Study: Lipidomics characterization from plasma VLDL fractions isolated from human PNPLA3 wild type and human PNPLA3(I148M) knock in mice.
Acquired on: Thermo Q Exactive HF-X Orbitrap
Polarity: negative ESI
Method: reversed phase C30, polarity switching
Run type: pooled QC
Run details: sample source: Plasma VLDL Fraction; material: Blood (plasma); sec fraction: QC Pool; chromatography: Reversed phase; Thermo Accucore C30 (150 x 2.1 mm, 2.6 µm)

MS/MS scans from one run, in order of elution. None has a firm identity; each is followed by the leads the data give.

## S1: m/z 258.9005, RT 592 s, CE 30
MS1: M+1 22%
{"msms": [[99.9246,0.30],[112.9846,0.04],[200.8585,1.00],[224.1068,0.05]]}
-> Reads as inorganic or metal-containing ion. Estimated probability 0.80.

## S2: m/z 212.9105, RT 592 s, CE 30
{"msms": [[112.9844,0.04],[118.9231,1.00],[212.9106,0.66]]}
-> Reads as inorganic or metal-containing ion. Estimated probability 0.80.

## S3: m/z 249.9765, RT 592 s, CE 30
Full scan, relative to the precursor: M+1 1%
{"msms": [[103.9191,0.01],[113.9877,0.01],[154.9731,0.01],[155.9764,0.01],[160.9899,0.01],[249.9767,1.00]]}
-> Reads as inorganic or metal-containing ion. Estimated probability 0.80.

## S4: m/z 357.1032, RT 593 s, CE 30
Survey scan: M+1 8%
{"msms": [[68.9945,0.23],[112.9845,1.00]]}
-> Ion formula probably C11H18N4NaO8-. This ion alone may not settle the call. Estimated probability 0.50.
Fragment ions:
- 112.9845 = C2H2NaO4-

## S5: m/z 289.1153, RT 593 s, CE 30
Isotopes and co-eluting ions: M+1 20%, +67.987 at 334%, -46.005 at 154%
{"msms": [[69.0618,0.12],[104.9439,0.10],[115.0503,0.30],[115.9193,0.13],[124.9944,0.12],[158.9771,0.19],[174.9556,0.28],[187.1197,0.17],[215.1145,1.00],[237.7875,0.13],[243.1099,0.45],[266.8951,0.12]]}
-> Ion formula probably C10H17N4O6-. Estimated probability 0.72.
Fragment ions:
- 115.0503 = C4H7N2O2-
- 187.1197 = C7H15N4O2-
- 215.1145 = C8H15N4O3-
- 243.1099 = C9H15N4O4-

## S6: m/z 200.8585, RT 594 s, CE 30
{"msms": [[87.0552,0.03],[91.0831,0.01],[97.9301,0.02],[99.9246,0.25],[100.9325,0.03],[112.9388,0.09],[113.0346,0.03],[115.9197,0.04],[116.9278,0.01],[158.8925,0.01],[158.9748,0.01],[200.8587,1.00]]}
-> Reads as inorganic or metal-containing ion. Estimated probability 0.80.

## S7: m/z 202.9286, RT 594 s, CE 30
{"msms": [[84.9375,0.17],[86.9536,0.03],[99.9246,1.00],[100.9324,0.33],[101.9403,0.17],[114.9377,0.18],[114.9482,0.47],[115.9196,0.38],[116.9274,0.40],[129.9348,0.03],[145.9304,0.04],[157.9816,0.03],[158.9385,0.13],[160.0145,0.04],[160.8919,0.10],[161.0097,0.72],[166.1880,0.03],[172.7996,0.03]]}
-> Reads as inorganic or metal-containing ion. Estimated probability 0.80.

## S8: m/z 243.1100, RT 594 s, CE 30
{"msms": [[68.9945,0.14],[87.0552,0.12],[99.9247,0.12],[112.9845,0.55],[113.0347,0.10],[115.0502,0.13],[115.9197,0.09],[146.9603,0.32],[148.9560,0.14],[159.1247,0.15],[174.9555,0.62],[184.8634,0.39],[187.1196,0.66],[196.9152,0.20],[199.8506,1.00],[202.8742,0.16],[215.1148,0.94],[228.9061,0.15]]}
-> Ion formula probably C9H15N4O4-. This ion alone may not settle the call. Some main peaks are unassigned, so the spectrum may be mixed. The spectrum may be mixed.
